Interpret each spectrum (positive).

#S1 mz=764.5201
DOMINANT (>50%) | 120.966,164.008 [C2H8NNaO4P+],623.500 [C39H68NaO4+]
INTERMEDIATE (15-50%) | 90.977,146.982 [C2H5NaO4P+],158.964,226.951,341.305,601.517 [C37H70NaO4+]
MINOR (<15%) | 57.071 [C4H9+],59.050 [C3H7O+],66.912,66.916,71.086 [C5H11+],80.948,81.070 [C6H9+],86.097 [C5H12N+],95.086 [C7H11+],97.101 [C7H13+],216.922,218.920,288.921,437.208 [C21H35NaO6P+],443.252,622.491,624.508,764.513
Call: Likely formula C41H76NO8P ([M+Na]+, ion C41H76NNaO8P+). Likely class: Glycerophospholipids. Estimated probability 0.88. Retention 71.9 min.

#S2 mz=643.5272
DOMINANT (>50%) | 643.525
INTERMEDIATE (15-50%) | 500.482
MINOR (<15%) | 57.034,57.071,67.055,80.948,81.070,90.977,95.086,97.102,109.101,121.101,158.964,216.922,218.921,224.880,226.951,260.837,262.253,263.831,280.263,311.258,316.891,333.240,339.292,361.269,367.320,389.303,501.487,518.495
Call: Likely formula C39H72O5 ([M+Na]+, ion C39H72NaO5+). Retention 71.9 min.

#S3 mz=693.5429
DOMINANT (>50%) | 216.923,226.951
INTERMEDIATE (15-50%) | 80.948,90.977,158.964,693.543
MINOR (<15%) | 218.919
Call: Reads as inorganic or metal-containing ion. Estimated probability 0.80. Retention 71.9 min.

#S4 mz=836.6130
DOMINANT (>50%) | 146.982 [C2H5NaO4P+]
INTERMEDIATE (15-50%) | 86.097 [C5H12N+],631.565 [C39H76NaO4+],653.547
MINOR (<15%) | 95.086 [C7H11+],184.073,654.550
Call: Likely formula C46H88NO8P ([M+Na]+, ion C46H88NNaO8P+). Likely class: Glycerophospholipids. Estimated probability 0.88. Retention 71.9 min.

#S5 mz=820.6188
DOMINANT (>50%) | 86.097 [C5H12N+],146.982 [C2H5NaO4P+]
INTERMEDIATE (15-50%) | 57.071 [C4H9+],69.071 [C5H9+],71.086 [C5H11+],83.086 [C6H11+],97.102 [C7H13+],615.570 [C39H76NaO3+],637.553,761.545
MINOR (<15%) | 57.034 [C3H5O+],67.055 [C5H7+],67.097,71.074,81.070 [C6H9+],85.102 [C6H13+],90.977,95.086 [C7H11+],109.101 [C8H13+],111.117 [C8H15+],158.964,184.074,216.923,218.919,226.951,636.538,638.558,762.545,820.615 [C46H88NNaO7P+ precursor]
Call: Tentatively the lipid PC O-38:3 (C46H88NO7P, [M+Na]+). Estimated probability 0.55. Retention 71.9 min.

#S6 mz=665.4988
DOMINANT (>50%) | 148.013 [C2H8NNaO3P+],540.475 [C34H63NNaO2+],558.485
INTERMEDIATE (15-50%) | 130.003
MINOR (<15%) | 80.948,90.977,158.964,226.952,541.480,559.489
Call: Tentative composition C36H71N2NaO5P+. Another ion of the same compound would help confirm this. Estimated probability 0.70. Retention 71.9 min.

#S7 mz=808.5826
DOMINANT (>50%) | 146.982 [C2H5NaO4P+]
INTERMEDIATE (15-50%) | 86.097 [C5H12N+],603.534,625.516
MINOR (<15%) | 57.071 [C4H9+],71.086 [C5H11+],80.948,81.070 [C6H9+],83.086 [C6H11+],85.102 [C6H13+],90.977,95.086 [C7H11+],97.102 [C7H13+],158.964,184.073,216.923,226.952,313.273 [C19H37O3+],626.519,749.516
Call: Likely formula C44H84NO8P ([M+Na]+, ion C44H84NNaO8P+). Likely class: Glycerophospholipids. Estimated probability 0.80. Retention 71.9 min.

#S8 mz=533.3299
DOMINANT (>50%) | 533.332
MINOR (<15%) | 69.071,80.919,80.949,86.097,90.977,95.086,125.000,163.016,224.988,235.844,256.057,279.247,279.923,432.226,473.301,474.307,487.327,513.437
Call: Precursor loses CH2O2 to 487.327. By mass alone: 95.086 C7H11+, 86.097 C5H12N+. Retention 71.9 min.

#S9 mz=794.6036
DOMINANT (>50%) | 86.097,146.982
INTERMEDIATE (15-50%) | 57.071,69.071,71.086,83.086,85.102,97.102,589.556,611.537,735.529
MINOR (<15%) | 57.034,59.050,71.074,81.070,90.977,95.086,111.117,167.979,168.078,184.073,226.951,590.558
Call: By mass alone: 111.117 C8H15+, 97.102 C7H13+, 95.086 C7H11+, 86.097 C5H12N+, 85.102 C6H13+, 83.086 C6H11+, 81.070 C6H9+, 71.086 C5H11+, 69.071 C5H9+. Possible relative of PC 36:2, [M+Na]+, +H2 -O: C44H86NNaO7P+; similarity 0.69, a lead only. Retention 72.0 min.

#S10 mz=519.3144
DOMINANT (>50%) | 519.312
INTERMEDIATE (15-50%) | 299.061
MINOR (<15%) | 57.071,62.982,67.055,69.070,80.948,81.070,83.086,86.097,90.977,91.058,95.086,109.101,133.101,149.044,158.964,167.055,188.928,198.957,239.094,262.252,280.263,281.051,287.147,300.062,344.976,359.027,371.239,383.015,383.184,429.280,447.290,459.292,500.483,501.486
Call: By mass alone: 109.101 C8H13+, 95.086 C7H11+, 86.097 C5H12N+, 83.086 C6H11+, 81.070 C6H9+, 69.070 C5H9+, 67.055 C5H7+, 57.071 C4H9+. Retention 72.0 min.

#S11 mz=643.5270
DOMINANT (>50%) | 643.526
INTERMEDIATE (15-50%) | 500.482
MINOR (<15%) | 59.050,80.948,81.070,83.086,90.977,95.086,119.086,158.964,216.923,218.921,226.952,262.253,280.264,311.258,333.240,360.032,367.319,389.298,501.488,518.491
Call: The ion is C39H72NaO5+. This scan alone may not settle the call. Retention 72.0 min.

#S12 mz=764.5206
DOMINANT (>50%) | 120.966,164.008 [C2H8NNaO4P+],623.501 [C39H68NaO4+]
INTERMEDIATE (15-50%) | 90.977,146.981 [C2H5NaO4P+],158.964,226.951,341.304,601.517 [C37H70NaO4+]
MINOR (<15%) | 57.034 [C3H5O+],57.071 [C4H9+],59.050 [C3H7O+],71.086 [C5H11+],80.948,86.097 [C5H12N+],95.086 [C7H11+],145.998 [C2H6NNaO3P+],198.975,216.924,218.920,437.206 [C21H35NaO6P+],622.484,624.506,721.474,764.511
Call: Likely formula C41H76NO8P ([M+Na]+, ion C41H76NNaO8P+). Likely class: Glycerophospholipids. Estimated probability 0.88. Retention 72.0 min.

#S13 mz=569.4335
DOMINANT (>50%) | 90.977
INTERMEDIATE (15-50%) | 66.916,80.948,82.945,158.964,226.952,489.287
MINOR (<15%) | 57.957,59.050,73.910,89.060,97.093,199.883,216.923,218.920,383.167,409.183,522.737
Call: By mass alone: 89.060 C4H9O2+, 59.050 C3H7O+. Retention 72.0 min.

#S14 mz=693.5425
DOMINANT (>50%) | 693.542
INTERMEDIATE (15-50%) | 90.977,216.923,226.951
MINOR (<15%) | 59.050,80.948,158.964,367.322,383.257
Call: Reads as inorganic or metal-containing ion. Estimated probability 0.80. Retention 72.0 min.

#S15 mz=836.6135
DOMINANT (>50%) | 146.982 [C2H5NaO4P+]
INTERMEDIATE (15-50%) | 86.097 [C5H12N+],631.565,653.547
MINOR (<15%) | 95.086 [C7H11+],184.073,654.551
Call: Likely formula C46H88NO8P ([M+Na]+, ion C46H88NNaO8P+). Likely class: Glycerophospholipids. Estimated probability 0.88. Retention 72.0 min.

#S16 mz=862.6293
DOMINANT (>50%) | 146.982 [C2H5NaO4P+]
INTERMEDIATE (15-50%) | 86.097 [C5H12N+],679.562
MINOR (<15%) | 71.074,81.070 [C6H9+],97.101 [C7H13+],367.320,657.581 [C41H78NaO4+],678.551,680.566,735.527
Call: Tentative composition C48H90NNaO8P+. Estimated probability 0.64. Retention 72.0 min.

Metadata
Species: Bathymodiolus brooksi
Instrument: Q Exactive
Preparation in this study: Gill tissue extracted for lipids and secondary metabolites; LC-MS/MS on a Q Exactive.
Run details: material: gill tissue
Data set: Bathymodiolus comp
MassIVE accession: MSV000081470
